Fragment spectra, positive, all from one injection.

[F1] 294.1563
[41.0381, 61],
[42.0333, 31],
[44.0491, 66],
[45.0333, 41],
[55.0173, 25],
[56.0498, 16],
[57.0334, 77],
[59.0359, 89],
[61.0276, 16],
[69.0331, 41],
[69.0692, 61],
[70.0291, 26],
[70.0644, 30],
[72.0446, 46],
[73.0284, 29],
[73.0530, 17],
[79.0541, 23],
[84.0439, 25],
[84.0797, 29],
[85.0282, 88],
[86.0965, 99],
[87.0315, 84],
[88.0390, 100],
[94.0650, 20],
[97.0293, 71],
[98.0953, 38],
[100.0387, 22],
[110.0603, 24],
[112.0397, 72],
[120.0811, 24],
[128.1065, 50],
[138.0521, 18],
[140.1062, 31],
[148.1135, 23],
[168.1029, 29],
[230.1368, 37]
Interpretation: Ion formula probably C12H24NO7+. Estimated probability 0.54. RT = 8.9 min.
Peaks:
- 41.0381: C3H5+
- 42.0333: C2H4N+
- 44.0491: C2H6N+
- 45.0333: C2H5O+
- 55.0173: C3H3O+
- 56.0498: C3H6N+
- 57.0334: C3H5O+
- 61.0276: C2H5O2+
- 69.0331: C4H5O+
- 69.0692: C5H9+
- 70.0291: C3H4NO+
- 70.0644: C4H8N+
- 72.0446: C3H6NO+
- 73.0284: C3H5O2+
- 79.0541: C6H7+
- 84.0439: C4H6NO+
- 84.0797: C5H10N+
- 85.0282: C4H5O2+
- 86.0965: C5H12N+
- 88.0390: C3H6NO2+
- 94.0650: C6H8N+
- 97.0293: C5H5O2+
- 100.0387: C4H6NO2+
- 110.0603: C6H8NO+
- 112.0397: C5H6NO2+
- 120.0811: C8H10N+
- 128.1065: C7H14NO+
- 140.1062: C8H14NO+

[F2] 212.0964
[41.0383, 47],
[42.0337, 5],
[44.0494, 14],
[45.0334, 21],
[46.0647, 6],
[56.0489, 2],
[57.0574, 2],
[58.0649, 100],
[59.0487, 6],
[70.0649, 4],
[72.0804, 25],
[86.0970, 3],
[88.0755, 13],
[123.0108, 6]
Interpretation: [M]+ of C7H18NO4S, probably C[N+](C)(CCO)CCCS(=O)(=O)[O-]. Likely class: Organic sulfonic acids and derivatives. Estimated probability 0.81. RT = 8.9 min.
Peaks:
- 41.0383: C3H5+
- 42.0337: C2H4N+
- 44.0494: C2H6N+
- 45.0334: C2H5O+
- 46.0647: C2H8N+
- 58.0649: C3H8N+ dimethyliminium
- 59.0487: C3H7O+
- 72.0804: C4H10N+
- 88.0755: C4H10NO+
- 123.0108: C3H7O3S+ (C4H11NO lost)
Structure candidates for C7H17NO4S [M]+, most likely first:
- 0.81 C[N+](C)(CCO)CCCS(=O)(=O)[O-]
- 0.19 not listed

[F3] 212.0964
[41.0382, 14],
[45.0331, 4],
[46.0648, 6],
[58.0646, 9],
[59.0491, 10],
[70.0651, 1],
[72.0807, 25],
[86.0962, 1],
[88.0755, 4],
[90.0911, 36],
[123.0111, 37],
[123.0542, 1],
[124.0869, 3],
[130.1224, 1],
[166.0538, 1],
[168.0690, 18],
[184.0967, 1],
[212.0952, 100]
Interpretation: Ion formula C7H18NO4S+; adduct and structure open. Likely class: Organic sulfonic acids and derivatives. Estimated probability 1.00. RT = 9.0 min.
Peaks:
- 41.0382: C3H5+
- 45.0331: C2H5O+
- 46.0648: C2H8N+
- 58.0646: C3H8N+
- 59.0491: C3H7O+
- 72.0807: C4H10N+
- 88.0755: C4H10NO+
- 90.0911: C4H12NO+
- 123.0111: C3H7O3S+ (C4H11NO lost)
- 168.0690: C5H14NO3S+ (C2H4O lost)
- 212.0952: C7H18NO4S+ (precursor)
Structure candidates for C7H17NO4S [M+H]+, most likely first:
- 0.30 C[N+](C)(CCO)CCCS(=O)(=O)[O-]
- 0.70 not listed

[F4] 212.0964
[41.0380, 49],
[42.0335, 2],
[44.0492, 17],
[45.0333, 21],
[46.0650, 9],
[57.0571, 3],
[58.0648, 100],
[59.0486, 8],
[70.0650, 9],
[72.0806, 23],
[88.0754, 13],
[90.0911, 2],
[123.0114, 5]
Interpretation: [M]+ of C7H18NO4S, probably C[N+](C)(CCO)CCCS(=O)(=O)[O-]. Likely class: Organic sulfonic acids and derivatives. Estimated probability 0.81. RT = 9.0 min.
Peaks:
- 41.0380: C3H5+
- 44.0492: C2H6N+
- 45.0333: C2H5O+
- 46.0650: C2H8N+
- 58.0648: C3H8N+ dimethyliminium
- 59.0486: C3H7O+
- 70.0650: C4H8N+
- 72.0806: C4H10N+
- 88.0754: C4H10NO+
- 123.0114: C3H7O3S+ (C4H11NO lost)
Structure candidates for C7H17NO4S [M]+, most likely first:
- 0.81 C[N+](C)(CCO)CCCS(=O)(=O)[O-]
- 0.19 not listed

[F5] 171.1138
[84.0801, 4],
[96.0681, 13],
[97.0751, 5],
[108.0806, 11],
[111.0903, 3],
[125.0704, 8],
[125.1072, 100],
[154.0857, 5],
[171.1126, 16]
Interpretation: Likely formula C8H14N2O2 ([M+H]+, ion C8H15N2O2+). Likely class: Carboxylic acids and derivatives. Estimated probability 0.88. RT = 9.0 min.
Peaks:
- 97.0751: C5H9N2+ (C3H6O2 lost)
- 108.0806: C7H10N+ (CH5NO2 lost)
- 125.0704: C6H9N2O+ (C2H6O lost)
- 125.1072: C7H13N2+ (CH2O2 lost)
- 154.0857: C8H12NO2+ (NH3 lost)
- 171.1126: C8H15N2O2+ (precursor)

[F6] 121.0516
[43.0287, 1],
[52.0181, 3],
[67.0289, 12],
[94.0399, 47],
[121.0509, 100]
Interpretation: [M+H]+ of C5H4N4, probably Purine, c1ncc2nc[nH]c2n1. Estimated probability 0.86. RT = 9.2 min.
Peaks:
- 52.0181: C3H2N+ (C2H3N3 lost)
- 67.0289: C3H3N2+ (C2H2N2 lost)
- 94.0399: C4H4N3+ (HCN lost)
- 121.0509: C5H5N4+ (precursor)
Structure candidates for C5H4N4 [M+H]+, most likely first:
- 0.86 Purine, c1ncc2nc[nH]c2n1
- 0.14 not listed

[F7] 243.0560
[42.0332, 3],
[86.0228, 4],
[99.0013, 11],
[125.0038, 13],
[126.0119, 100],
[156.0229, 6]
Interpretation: [M+H]+ of C8H10N4O3S, probably CON=C(C(=O)NCC=O)c1csc(N)n1. Likely class: Azoles. Estimated probability 0.72. RT = 9.2 min.
Peaks:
- 86.0228: C3H4NO2+
- 99.0013: C3H3N2S+
- 125.0038: C4H3N3S+•
- 126.0119: C4H4N3S+
- 156.0229: C5H6N3OS+ (piece *C(=NOC)c1csc(N)n1)
Structure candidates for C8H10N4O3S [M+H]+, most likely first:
- 0.72 CON=C(C(=O)NCC=O)c1csc(N)n1
- 0.28 not listed

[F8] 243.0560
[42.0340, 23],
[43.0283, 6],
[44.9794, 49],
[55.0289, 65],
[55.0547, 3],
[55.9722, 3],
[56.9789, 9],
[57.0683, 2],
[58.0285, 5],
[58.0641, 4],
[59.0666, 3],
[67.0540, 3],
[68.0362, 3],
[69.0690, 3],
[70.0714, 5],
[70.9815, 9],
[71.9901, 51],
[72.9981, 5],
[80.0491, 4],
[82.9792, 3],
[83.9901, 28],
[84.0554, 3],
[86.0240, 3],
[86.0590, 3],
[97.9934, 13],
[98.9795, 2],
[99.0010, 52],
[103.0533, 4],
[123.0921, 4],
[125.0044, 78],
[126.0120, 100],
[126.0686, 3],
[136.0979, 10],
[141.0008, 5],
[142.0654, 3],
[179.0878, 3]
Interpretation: Tentatively CON=C(C(=O)NCC=O)c1csc(N)n1 (C8H10N4O3S, [M+H]+). Likely class: Azoles. Estimated probability 0.67. RT = 9.4 min.
Peaks:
- 42.0340: C2H4N+
- 44.9794: CHS+
- 55.0289: C2H3N2+
- 56.9789: C2HS+
- 58.0285: C2H4NO+
- 58.0641: C3H8N+
- 71.9901: C2H2NS+
- 80.0491: C5H6N+
- 83.9901: C3H2NS+
- 97.9934: C3H2N2S+•
- 99.0010: C3H3N2S+
- 123.0921: C7H11N2+
- 126.0120: C4H4N3S+
- 141.0008: C6H5O2S+
Structure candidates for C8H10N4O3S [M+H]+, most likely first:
- 0.67 CON=C(C(=O)NCC=O)c1csc(N)n1
- 0.33 not listed

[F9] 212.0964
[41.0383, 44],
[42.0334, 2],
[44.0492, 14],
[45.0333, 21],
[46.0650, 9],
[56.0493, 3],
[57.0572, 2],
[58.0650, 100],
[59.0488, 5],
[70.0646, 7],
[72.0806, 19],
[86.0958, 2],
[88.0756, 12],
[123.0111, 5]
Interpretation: [M]+ of C7H18NO4S, probably C[N+](C)(CCO)CCCS(=O)(=O)[O-]. Likely class: Organic sulfonic acids and derivatives. Estimated probability 0.81. RT = 9.4 min.
Peaks:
- 41.0383: C3H5+
- 44.0492: C2H6N+
- 45.0333: C2H5O+
- 46.0650: C2H8N+
- 58.0650: C3H8N+ dimethyliminium
- 59.0488: C3H7O+
- 70.0646: C4H8N+
- 72.0806: C4H10N+
- 88.0756: C4H10NO+
- 123.0111: C3H7O3S+ (C4H11NO lost)
Structure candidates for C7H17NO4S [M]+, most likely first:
- 0.81 C[N+](C)(CCO)CCCS(=O)(=O)[O-]
- 0.19 not listed

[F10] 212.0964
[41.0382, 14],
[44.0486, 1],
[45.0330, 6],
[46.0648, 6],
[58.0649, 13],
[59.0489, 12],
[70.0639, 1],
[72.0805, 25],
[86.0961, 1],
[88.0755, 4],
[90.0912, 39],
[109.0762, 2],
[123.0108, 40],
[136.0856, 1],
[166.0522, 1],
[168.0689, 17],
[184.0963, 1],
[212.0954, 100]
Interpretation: Ion formula C7H18NO4S+; adduct and structure open. Likely class: Organic sulfonic acids and derivatives. Estimated probability 1.00. RT = 9.5 min.
Peaks:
- 41.0382: C3H5+
- 45.0330: C2H5O+
- 46.0648: C2H8N+
- 58.0649: C3H8N+
- 59.0489: C3H7O+
- 72.0805: C4H10N+
- 88.0755: C4H10NO+
- 90.0912: C4H12NO+
- 123.0108: C3H7O3S+ (C4H11NO lost)
- 168.0689: C5H14NO3S+ (C2H4O lost)
- 212.0954: C7H18NO4S+ (precursor)
Structure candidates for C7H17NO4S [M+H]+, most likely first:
- 0.30 C[N+](C)(CCO)CCCS(=O)(=O)[O-]
- 0.70 not listed

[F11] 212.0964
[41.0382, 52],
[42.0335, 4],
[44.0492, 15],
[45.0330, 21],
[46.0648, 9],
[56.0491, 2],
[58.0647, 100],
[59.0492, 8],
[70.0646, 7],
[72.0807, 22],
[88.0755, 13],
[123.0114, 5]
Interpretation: [M]+ of C7H18NO4S, probably C[N+](C)(CCO)CCCS(=O)(=O)[O-]. Likely class: Organic sulfonic acids and derivatives. Estimated probability 0.81. RT = 9.5 min.
Peaks:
- 41.0382: C3H5+
- 44.0492: C2H6N+
- 45.0330: C2H5O+
- 46.0648: C2H8N+
- 58.0647: C3H8N+ dimethyliminium
- 59.0492: C3H7O+
- 70.0646: C4H8N+
- 72.0807: C4H10N+
- 88.0755: C4H10NO+
- 123.0114: C3H7O3S+ (C4H11NO lost)
Structure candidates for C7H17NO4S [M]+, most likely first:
- 0.81 C[N+](C)(CCO)CCCS(=O)(=O)[O-]
- 0.19 not listed

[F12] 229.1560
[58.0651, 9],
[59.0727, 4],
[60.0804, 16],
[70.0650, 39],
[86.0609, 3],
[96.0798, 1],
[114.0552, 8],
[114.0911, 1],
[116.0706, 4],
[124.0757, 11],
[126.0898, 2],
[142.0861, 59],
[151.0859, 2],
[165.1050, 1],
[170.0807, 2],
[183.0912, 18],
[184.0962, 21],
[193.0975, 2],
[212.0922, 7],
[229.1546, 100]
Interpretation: [M]+ of C11H21N2O3, probably Tmap, CC(C(=O)N1CCCC1C(=O)[O-])[N+](C)(C)C. Likely class: Carboxylic acids and derivatives. Estimated probability 0.77. RT = 9.5 min.
Peaks:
- 58.0651: C3H8N+
- 60.0804: C3H10N+ protonated trimethylamine
- 70.0650: C4H8N+ pyrrolinium (proline/pyrrolidine immonium)
- 86.0609: C4H8NO+
- 114.0552: C5H8NO2+
- 116.0706: C5H10NO2+
- 124.0757: C7H10NO+
- 142.0861: C7H12NO2+ (C4H9NO lost)
- 184.0962: C9H14NO3+ (C2H7N lost)
- 229.1546: C11H21N2O3+ (precursor)
Structure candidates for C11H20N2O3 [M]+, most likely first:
- 0.77 Tmap, CC(C(=O)N1CCCC1C(=O)[O-])[N+](C)(C)C
- 0.23 not listed

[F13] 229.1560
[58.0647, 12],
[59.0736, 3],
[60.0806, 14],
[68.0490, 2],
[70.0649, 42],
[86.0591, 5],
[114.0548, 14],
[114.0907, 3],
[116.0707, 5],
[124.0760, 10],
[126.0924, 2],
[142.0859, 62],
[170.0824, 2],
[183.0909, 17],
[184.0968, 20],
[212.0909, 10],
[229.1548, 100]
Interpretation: [M]+ of C11H21N2O3, probably Tmap, CC(C(=O)N1CCCC1C(=O)[O-])[N+](C)(C)C. Likely class: Carboxylic acids and derivatives. Estimated probability 0.77. RT = 9.6 min.
Peaks:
- 58.0647: C3H8N+
- 60.0806: C3H10N+ protonated trimethylamine
- 70.0649: C4H8N+ pyrrolinium (proline/pyrrolidine immonium)
- 86.0591: C4H8NO+
- 114.0548: C5H8NO2+
- 114.0907: C6H12NO+
- 116.0707: C5H10NO2+
- 124.0760: C7H10NO+
- 142.0859: C7H12NO2+ (C4H9NO lost)
- 184.0968: C9H14NO3+ (C2H7N lost)
- 229.1548: C11H21N2O3+ (precursor)
Structure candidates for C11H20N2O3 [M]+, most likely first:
- 0.77 Tmap, CC(C(=O)N1CCCC1C(=O)[O-])[N+](C)(C)C
- 0.23 not listed

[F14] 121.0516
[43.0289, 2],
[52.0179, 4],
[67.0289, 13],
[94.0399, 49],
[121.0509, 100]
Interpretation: [M+H]+ of C5H4N4, probably Purine, c1ncc2nc[nH]c2n1. Estimated probability 0.86. RT = 9.7 min.
Peaks:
- 52.0179: C3H2N+ (C2H3N3 lost)
- 67.0289: C3H3N2+ (C2H2N2 lost)
- 94.0399: C4H4N3+ (HCN lost)
- 121.0509: C5H5N4+ (precursor)
Structure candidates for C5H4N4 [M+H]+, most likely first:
- 0.86 Purine, c1ncc2nc[nH]c2n1
- 0.14 not listed

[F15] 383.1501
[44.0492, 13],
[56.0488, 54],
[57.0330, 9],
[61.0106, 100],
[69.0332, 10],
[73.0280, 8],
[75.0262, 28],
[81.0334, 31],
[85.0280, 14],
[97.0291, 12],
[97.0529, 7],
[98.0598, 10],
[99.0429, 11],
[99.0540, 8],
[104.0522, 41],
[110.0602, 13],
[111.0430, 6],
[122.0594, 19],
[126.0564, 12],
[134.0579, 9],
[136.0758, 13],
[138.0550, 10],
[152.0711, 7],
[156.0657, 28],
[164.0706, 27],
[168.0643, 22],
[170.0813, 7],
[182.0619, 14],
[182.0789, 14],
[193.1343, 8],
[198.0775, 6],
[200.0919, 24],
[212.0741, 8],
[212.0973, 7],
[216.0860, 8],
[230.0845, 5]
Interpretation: Likely formula C14H26N2O8S ([M+H]+, ion C14H27N2O8S+). Likely class: Carboxylic acids and derivatives. A better scan would help confirm this. Estimated probability 0.90. RT = 9.8 min.
Peaks:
- 44.0492: C2H6N+
- 56.0488: C3H6N+
- 57.0330: C3H5O+
- 61.0106: C2H5S+
- 69.0332: C4H5O+
- 73.0280: C3H5O2+
- 75.0262: C3H7S+
- 81.0334: C5H5O+
- 85.0280: C4H5O2+
- 97.0291: C5H5O2+
- 98.0598: C5H8NO+
- 99.0429: C5H7O2+
- 104.0522: C4H10NS+
- 110.0602: C6H8NO+
- 111.0430: C6H7O2+
- 122.0594: C7H8NO+
- 136.0758: C8H10NO+
- 138.0550: C7H8NO2+
- 152.0711: C8H10NO2+
- 156.0657: C7H10NO3+
- 164.0706: C9H10NO2+
- 170.0813: C8H12NO3+
- 193.1343: C11H17N2O+
- 200.0919: C9H14NO4+
- 216.0860: C9H14NO5+
- 230.0845: C10H16NO3S+
Structure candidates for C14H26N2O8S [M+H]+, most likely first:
- 0.08 CSCCC(NCC(=O)C(O)C(O)C(O)CO)C(=O)NC(C)C(=O)O (in silico)
- 0.03 CSCCC(NC(=O)C(C)NCC(=O)C(O)C(O)C(O)CO)C(=O)O (in silico)
- 0.89 not listed

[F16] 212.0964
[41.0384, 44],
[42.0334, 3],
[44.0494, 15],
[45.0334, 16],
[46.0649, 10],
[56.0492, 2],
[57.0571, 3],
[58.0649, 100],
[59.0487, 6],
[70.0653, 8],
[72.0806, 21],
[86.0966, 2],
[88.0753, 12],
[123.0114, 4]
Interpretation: [M]+ of C7H18NO4S, probably C[N+](C)(CCO)CCCS(=O)(=O)[O-]. Likely class: Organic sulfonic acids and derivatives. Estimated probability 0.81. RT = 9.9 min.
Peaks:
- 41.0384: C3H5+
- 44.0494: C2H6N+
- 45.0334: C2H5O+
- 46.0649: C2H8N+
- 58.0649: C3H8N+ dimethyliminium
- 59.0487: C3H7O+
- 70.0653: C4H8N+
- 72.0806: C4H10N+
- 88.0753: C4H10NO+
- 123.0114: C3H7O3S+ (C4H11NO lost)
Structure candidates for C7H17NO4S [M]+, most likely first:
- 0.81 C[N+](C)(CCO)CCCS(=O)(=O)[O-]
- 0.19 not listed

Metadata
Species: Mus musculus
Acquired on: Agilent 6545 series quadrupole
Preparation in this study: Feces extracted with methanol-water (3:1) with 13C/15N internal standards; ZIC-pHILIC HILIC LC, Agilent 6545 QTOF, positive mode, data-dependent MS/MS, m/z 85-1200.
Sample metadata: material: feces; mouse group: C; strain: C57BL/6; time: day 7
Title: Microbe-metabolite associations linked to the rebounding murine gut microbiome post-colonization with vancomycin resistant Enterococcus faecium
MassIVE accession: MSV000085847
